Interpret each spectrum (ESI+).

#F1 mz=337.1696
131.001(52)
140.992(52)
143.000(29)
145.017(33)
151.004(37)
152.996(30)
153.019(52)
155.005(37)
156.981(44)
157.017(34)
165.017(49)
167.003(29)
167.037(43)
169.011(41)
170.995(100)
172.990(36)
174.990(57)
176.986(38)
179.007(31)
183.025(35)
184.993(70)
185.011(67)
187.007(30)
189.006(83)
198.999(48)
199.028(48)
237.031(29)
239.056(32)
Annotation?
Likely metal adduct ion. RT = 11.9 min

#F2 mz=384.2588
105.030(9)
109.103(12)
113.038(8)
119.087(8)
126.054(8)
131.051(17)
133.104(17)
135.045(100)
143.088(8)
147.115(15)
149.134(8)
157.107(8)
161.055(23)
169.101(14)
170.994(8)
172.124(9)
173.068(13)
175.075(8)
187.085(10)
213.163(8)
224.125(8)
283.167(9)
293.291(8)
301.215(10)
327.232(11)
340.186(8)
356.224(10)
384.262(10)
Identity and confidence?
By mass alone: 169.101 C13H13+, 113.038 C9H5+. RT = 11.0 min

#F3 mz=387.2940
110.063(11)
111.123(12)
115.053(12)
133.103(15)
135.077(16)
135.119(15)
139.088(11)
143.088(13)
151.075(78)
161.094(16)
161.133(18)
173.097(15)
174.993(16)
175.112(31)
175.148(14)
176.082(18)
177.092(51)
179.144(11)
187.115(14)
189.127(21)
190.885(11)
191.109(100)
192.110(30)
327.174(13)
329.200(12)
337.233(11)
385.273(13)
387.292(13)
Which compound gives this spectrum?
By mass alone: 161.133 C12H17+. Formula candidates: C22H43O3S+, score 0.15. RT = 11.1 min

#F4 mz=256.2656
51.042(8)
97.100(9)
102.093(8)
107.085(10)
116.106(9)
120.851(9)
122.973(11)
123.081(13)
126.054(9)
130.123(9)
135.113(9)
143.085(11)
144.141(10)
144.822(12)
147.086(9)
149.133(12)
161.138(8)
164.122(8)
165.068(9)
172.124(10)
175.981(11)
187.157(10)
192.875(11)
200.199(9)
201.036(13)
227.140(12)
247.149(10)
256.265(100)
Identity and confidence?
Ion formula probably C16H34NO+. This scan alone may not settle the call. RT = 11.4 min

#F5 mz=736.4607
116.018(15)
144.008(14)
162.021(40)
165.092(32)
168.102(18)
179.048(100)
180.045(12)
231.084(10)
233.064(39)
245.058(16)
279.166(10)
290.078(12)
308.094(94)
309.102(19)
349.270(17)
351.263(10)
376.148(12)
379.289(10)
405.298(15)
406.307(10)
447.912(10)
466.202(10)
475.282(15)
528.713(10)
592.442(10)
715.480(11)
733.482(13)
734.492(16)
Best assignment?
Ion formula probably C39H66N3O8S+. This scan alone may not settle the call. RT = 11.8 min.
Fragment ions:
- 466.202 C22H32N3O6S+
- 351.263 C20H35N2O3+
- 168.102 C9H14NO2+
- 162.021 C5H8NO3S+

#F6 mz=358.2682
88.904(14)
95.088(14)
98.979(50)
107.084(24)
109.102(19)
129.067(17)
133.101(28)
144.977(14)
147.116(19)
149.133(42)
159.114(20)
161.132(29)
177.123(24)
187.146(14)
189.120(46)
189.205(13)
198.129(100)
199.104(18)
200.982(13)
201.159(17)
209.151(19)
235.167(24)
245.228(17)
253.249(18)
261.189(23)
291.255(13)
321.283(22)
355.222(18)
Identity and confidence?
By mass alone: 149.133 C11H17+, 147.116 C11H15+, 133.101 C10H13+. RT = 10.9 min

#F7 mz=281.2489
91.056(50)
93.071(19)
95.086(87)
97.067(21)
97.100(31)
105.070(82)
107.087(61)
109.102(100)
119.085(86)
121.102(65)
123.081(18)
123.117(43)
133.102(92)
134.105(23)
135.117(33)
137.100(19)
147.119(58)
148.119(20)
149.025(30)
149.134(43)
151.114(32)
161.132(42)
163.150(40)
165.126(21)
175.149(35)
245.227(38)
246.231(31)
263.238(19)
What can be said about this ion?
Ion formula C18H33O2+; adduct and structure open. This scan alone may not settle the call. RT = 11.9 min

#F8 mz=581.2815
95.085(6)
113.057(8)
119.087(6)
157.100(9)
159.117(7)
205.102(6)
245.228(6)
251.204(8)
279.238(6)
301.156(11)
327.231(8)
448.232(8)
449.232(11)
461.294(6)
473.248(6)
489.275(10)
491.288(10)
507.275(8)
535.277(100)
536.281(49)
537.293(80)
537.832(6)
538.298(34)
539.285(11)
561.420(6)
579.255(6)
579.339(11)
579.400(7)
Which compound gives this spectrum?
Losses from the precursor: CO2 to 537.293, CH2O2 to 535.277. By mass alone: 159.117 C12H15+, 119.087 C9H11+. Formula candidates: C27H41N4O10+, score 0.19. RT = 11.1 min

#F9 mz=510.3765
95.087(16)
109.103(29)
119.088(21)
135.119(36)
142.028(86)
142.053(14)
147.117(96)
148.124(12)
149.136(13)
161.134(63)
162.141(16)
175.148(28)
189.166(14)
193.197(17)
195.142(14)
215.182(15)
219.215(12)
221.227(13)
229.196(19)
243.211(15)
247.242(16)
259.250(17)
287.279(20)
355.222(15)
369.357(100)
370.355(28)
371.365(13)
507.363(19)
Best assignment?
Ion formula probably C29H52NO6+. This scan alone may not settle the call. RT = 11.0 min.
Fragment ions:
- 371.365 C27H47+
- 247.242 C18H31+
- 243.211 C18H27+
- 229.196 C17H25+
- 221.227 C16H29+
- 175.148 C13H19+
- 147.117 C11H15+

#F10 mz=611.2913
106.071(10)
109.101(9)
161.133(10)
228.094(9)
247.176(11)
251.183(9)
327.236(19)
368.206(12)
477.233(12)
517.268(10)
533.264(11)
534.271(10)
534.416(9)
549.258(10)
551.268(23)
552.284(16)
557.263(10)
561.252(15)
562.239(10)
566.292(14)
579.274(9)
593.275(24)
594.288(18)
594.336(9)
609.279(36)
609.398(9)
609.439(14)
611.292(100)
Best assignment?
Losses from the precursor: C2H4O2 to 551.268. By mass alone: 161.133 C12H17+, 109.101 C8H13+. RT = 11.7 min

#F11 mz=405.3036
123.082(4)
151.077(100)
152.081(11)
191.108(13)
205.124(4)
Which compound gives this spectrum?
Formula candidates: C22H45O4S+, score 0.29. RT = 11.1 min

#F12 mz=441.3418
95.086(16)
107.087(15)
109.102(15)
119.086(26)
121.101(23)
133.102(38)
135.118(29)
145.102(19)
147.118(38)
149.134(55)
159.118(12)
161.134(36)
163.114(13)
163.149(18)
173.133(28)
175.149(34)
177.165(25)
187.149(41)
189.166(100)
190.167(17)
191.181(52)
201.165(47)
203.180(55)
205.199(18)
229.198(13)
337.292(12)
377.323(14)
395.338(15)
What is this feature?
Losses from the precursor: CH2O2 to 395.338, CH2O2 + H2O to 377.323. By mass alone: 163.149 C12H19+, 159.118 C12H15+, 147.118 C11H15+, 121.101 C9H13+, 119.086 C9H11+, 95.086 C7H11+. RT = 11.5 min

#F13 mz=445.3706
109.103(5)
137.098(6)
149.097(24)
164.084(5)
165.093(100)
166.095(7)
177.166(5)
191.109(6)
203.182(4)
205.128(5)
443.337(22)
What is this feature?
Ion formula probably C29H49O3+. This scan alone may not settle the call. RT = 10.9 min

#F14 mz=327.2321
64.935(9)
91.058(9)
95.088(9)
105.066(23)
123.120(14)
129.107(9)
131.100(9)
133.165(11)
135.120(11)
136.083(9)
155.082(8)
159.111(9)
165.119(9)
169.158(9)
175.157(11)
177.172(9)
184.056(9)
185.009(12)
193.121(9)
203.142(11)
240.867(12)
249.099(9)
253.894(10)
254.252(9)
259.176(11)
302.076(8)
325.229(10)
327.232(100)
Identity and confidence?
Ion formula probably C22H31O2+. Much of the strong signal is not assigned to this ion. RT = 11.9 min

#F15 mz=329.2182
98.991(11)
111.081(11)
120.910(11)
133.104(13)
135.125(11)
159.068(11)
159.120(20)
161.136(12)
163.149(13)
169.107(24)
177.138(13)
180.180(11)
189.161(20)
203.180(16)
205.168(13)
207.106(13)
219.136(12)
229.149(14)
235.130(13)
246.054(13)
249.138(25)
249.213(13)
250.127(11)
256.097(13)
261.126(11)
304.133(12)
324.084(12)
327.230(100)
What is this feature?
By mass alone: 111.081 C7H11O+. RT = 11.5 min

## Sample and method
Listed for the study as a whole: Homo sapiens, Rattus norvegicus
Mass spectrometer: maXis
Preparation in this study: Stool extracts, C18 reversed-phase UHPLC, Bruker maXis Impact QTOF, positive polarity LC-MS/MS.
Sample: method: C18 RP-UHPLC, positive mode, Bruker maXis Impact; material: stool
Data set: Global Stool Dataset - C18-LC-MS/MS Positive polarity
Keywords: Stool
